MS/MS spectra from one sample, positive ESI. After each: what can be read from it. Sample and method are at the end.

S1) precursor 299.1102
93.0700=53 [C7H9+] 95.0854=52 [C7H11+] 105.0698=59 [C8H9+] 107.0857=82 [C8H11+] 109.0650=82 [C7H9O+] 119.0856=73 [C9H11+] 123.0803=71 [C8H11O+] 133.0653=53 [C9H9O+] 133.1012=66 [C10H13+] 135.0803=73 [C9H11O+] 147.0807=59 [C10H11O+] 151.0755=102 [C9H11O2+] 161.0601=64 [C10H9O2+] 161.0965=75 [C11H13O+] 165.0910=69 [C10H13O2+] 175.0754=79 [C11H11O2+] 175.1116=74 177.0915=55 [C11H13O2+] 179.0707=132 [C10H11O3+] 189.0908=68 193.0864=89 [C11H13O3+] 195.0633=189 [C8H12NaO4+] 203.0708=54 [C12H11O3+ (H9NaO4 lost)] 203.1069=100 207.1010=72 [C12H15O3+ (H5NaO4 lost)] 213.0737=384 [C8H14NaO5+ (C4H6O2 lost)] 217.1226=57 221.0818=86 [C12H13O4+ (H7NaO3 lost)] 221.1169=96 235.1323=66 238.8639=106 249.1123=70 263.1276=85 281.0110=93 282.1357=81 299.1096=999 [C12H20NaO7+ (precursor)]
Call: Ion C12H20NaO7+, likely [M+Na]+ of C12H20O7; structure open. A better scan would help confirm this. Retention 5.0 min.
Ranked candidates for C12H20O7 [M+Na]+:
- 20% 3R-[3R-(3R-Hydroxybutyryloxy)-butyryloxy)buteric acid, CC(O)CC(=O)OC(C)CC(=O)OC(C)CC(=O)O
- 80% something else

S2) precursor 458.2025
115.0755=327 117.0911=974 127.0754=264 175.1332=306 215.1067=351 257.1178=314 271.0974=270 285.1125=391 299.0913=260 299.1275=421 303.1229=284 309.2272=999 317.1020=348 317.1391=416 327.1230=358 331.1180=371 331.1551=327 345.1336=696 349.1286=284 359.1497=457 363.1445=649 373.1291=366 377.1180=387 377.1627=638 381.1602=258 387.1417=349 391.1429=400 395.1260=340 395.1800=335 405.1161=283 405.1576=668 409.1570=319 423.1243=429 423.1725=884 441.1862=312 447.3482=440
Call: The ion is C21H32NO10+. Retention 5.0 min.

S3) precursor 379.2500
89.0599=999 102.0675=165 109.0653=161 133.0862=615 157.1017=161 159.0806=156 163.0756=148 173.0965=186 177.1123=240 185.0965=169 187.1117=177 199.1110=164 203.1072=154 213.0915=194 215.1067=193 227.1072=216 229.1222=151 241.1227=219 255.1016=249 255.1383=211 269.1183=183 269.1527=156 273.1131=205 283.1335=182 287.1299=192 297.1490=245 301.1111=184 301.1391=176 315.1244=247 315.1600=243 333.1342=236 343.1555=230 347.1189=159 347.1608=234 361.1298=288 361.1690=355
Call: Ion formula probably C22H35O5+. Much of the strong signal is not assigned to this ion. Retention 5.0 min.

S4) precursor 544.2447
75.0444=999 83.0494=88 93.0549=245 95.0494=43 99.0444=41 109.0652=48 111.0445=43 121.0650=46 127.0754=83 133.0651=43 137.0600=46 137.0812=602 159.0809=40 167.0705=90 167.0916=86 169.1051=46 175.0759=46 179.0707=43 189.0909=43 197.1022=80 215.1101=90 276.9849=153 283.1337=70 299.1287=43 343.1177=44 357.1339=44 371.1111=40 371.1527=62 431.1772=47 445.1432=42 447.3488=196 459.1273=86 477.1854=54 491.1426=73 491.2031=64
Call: Low-mass fragments fit 167.0916 C6H15O5+, 137.0812 C5H13O4+, 127.0754 C7H11O2+, 93.0549 C3H9O3+, 83.0494 C5H7O+, 75.0444 C3H7O2+. Retention 5.0 min.

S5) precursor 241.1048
93.0700=65 [C7H9+] 95.0856=26 [C7H11+] 97.0647=25 [C6H9O+] 105.0702=21 [C8H9+] 107.0858=49 [C8H11+] 109.0650=31 [C7H9O+] 111.0443=31 [C6H7O2+] 111.0805=22 [C7H11O+] 119.0856=23 [C9H11+] 121.0649=59 [C8H9O+] 121.1012=25 [C9H13+] 123.0805=34 [C8H11O+] 125.0602=25 [C7H9O2+] 125.0965=22 [C8H13O+] 135.0806=85 [C9H11O+] 137.0599=25 [C8H9O2+] 139.0754=49 [C8H11O2+] 149.0602=29 [C9H9O2+ (CH9NaO3 lost)] 149.0966=36 [C10H13O+ (H5NaO4 lost)] 153.0913=67 [C9H13O2+ (CH5NaO3 lost)] 163.0756=348 [C10H11O2+ (H7NaO3 lost)] 163.1118=35 167.0710=44 [C9H11O3+ (CH7NaO2 lost)] 177.0912=31 180.1386=35 181.0861=117 [C10H13O3+ (H5NaO2 lost)] 181.1202=21 191.0703=33 195.1018=45 205.1238=22 209.0806=65 223.0958=50 223.1327=40 223.1813=36 224.1649=90 241.1050=999 [C10H18NaO5+ (precursor)]
Call: Ion C10H18NaO5+, likely [M+Na]+ of C10H18O5; structure open. Retention 5.0 min.

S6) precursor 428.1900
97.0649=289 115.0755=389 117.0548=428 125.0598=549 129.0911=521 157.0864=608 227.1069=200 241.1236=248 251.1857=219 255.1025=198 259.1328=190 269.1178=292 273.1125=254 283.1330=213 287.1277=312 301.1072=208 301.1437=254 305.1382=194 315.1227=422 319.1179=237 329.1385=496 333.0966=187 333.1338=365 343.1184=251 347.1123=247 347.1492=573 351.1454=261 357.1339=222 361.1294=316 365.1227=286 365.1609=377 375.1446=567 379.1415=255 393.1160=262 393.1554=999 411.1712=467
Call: Low-mass fragments fit 157.0864 C8H13O3+, 129.0911 C7H13O2+, 125.0598 C7H9O2+, 117.0548 C5H9O3+, 115.0755 C6H11O2+, 97.0649 C6H9O+. Retention 5.0 min.

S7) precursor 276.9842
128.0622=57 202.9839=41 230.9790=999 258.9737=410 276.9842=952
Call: Likely inorganic or metal-containing ion. Retention 5.0 min.

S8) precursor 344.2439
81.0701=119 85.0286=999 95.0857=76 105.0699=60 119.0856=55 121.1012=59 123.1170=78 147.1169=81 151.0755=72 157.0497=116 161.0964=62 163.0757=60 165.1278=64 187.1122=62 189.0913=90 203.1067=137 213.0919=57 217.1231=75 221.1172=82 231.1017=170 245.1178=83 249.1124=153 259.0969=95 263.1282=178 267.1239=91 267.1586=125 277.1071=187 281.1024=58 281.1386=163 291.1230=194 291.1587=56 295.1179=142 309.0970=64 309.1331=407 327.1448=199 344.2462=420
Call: Ion formula probably C18H34NO5+. Retention 5.1 min.

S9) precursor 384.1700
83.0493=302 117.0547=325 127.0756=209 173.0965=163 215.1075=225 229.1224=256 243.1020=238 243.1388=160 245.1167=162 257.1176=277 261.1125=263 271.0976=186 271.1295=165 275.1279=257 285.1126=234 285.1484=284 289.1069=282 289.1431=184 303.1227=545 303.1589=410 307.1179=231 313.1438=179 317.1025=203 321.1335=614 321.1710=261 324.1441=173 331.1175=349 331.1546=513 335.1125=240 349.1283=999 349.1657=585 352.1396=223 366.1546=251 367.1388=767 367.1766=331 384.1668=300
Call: Likely metal adduct ion. Retention 5.1 min.

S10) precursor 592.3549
75.0445=63 [C3H7O2+] 81.0702=149 [C6H9+] 83.0494=617 [C5H7O+] 85.0651=44 [C5H9O+] 87.0443=189 [C4H7O2+] 89.0599=426 [C4H9O2+] 99.0443=69 [C5H7O2+] 101.0598=77 [C5H9O2+] 109.0652=61 [C7H9O+] 113.0602=70 [C6H9O2+] 115.0754=55 [C6H11O2+] 117.0548=999 [C5H9O3+] 117.0910=82 [C6H13O2+] 125.0599=45 [C7H9O2+] 127.0755=289 [C7H11O2+] 129.0914=76 [C7H13O2+] 133.0861=344 [C6H13O3+] 141.0910=188 [C8H13O2+] 157.0864=58 [C8H13O3+] 159.1020=56 [C8H15O3+] 161.0810=114 [C7H13O4+] 177.1126=110 [C8H17O4+] 217.1438=42 [C11H21O4+] 447.3495=64 575.3663=116
Call: Ion formula probably C25H54NO14+. A better scan would help confirm this. Retention 5.1 min.

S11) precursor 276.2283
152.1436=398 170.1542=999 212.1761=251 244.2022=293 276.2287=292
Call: Ranked ion formulas (unconfirmed): C13H30N3O3+, score 0.21. Neutral losses: CH4O to 244.2022. Low-mass fragments fit 170.1542 C10H20NO+, 152.1436 C10H18N+. Retention 5.1 min.

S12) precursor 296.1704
83.0493=54 [C5H7O+] 103.0390=41 [C4H7O3+] 104.9829=56 [C2HO5+] 115.0754=63 [C6H11O2+] 117.0548=333 [C5H9O3+] 127.0755=999 [C7H11O2+] 264.1238=61 278.1399=53 279.1180=50
Call: Ion C12H26NO7+, likely [M+NH4]+ of C12H22O7; structure open. Retention 5.1 min.

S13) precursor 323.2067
81.0702=176 [C6H9+] 83.0494=510 [C5H7O+] 85.0651=256 [C5H9O+] 87.0443=172 [C4H7O2+] 99.0442=999 [C5H7O2+] 101.0599=409 [C5H9O2+] 109.0650=142 [C7H9O+] 117.0910=156 [C6H13O2+] 119.0858=118 [C9H11+] 127.0755=480 [C7H11O2+] 145.1011=106 [C11H13+] 147.0809=105 [C10H11O+] 157.1017=132 [C12H13+] 159.1172=155 [C12H15+] 171.1168=133 [C13H15+] 173.0962=112 [C12H13O+] 175.1120=129 [C12H15O+] 189.0916=130 189.1124=245 [C9H17O4+] 199.1117=148 203.1062=148 207.1229=167 [C9H19O5+] 217.0859=134 217.1212=170 231.1005=142 231.1369=143 241.1220=102 245.1159=163 259.1329=192 263.1332=106 277.1443=102 287.1283=137 287.1660=152 291.1331=152 291.1707=134 305.1400=249
Call: Ion formula probably C15H31O7+. A better scan would help confirm this. Retention 5.2 min.

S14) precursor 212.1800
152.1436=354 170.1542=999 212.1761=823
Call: Unknown. Retention 5.2 min.

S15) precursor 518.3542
75.0443=42 [C3H7O2+] 81.0701=217 [C6H9+] 83.0494=999 [C5H7O+] 85.0650=94 [C5H9O+] 87.0442=205 [C4H7O2+] 99.0442=81 [C5H7O2+] 101.0598=103 [C5H9O2+] 109.0650=85 [C7H9O+] 127.0755=587 [C7H11O2+] 129.0911=155 [C7H13O2+] 141.0911=343 [C8H13O2+] 157.0863=69 [C8H13O3+] 159.1019=87 [C8H15O3+] 215.1280=55 [C11H19O4+] 217.1439=56 [C11H21O4+] 275.1858=45 [C14H27O5+] 293.1958=64 425.2756=42 [C20H41O9+ (C3H11NO2 lost)] 447.3474=48 501.3271=103 [C23H49O11+ (NH3 lost)]
Call: Ion C23H52NO11+, likely [M+NH4]+ of C23H48O11; structure open. Retention 5.3 min.

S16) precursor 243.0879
81.0700=13 91.0543=8 [C7H7+] 93.0698=10 95.0857=17 97.0649=11 105.0698=14 [C8H9+] 107.0857=10 109.0651=13 109.1015=12 111.0804=9 119.0857=18 [C9H11+] 121.1012=16 123.0805=21 125.0602=11 137.0597=10 [C8H9O2+] 137.0964=14 139.0758=9 147.0806=13 [C10H11O+ (C2N4O lost)] 151.0755=20 165.0913=27 169.0859=15 172.0872=159 [C10H10N3+ (C2HNO2 lost)] 174.1028=8 179.1072=10 183.1017=32 183.1176=8 193.0862=15 197.1173=10 198.0663=21 [C11H8N3O+ (CH3NO lost)] 200.0818=33 [C11H10N3O+ (HNCO lost)] 211.0968=17 216.0771=165 [C11H10N3O2+ (HCN lost)] 218.0936=15 225.1105=9 225.1485=9 243.0879=999 [C12H11N4O2+ (precursor)]
Call: [M+H]+ of C12H10N4O2; probably lumichrome, Cc1cc2nc3[nH]c(=O)[nH]c(=O)c3nc2cc1C or a near isomer. Class: Pteridines and derivatives. Retention 5.3 min.

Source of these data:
Source given for the study: environmental samples
Instrument: Q Exactive
Run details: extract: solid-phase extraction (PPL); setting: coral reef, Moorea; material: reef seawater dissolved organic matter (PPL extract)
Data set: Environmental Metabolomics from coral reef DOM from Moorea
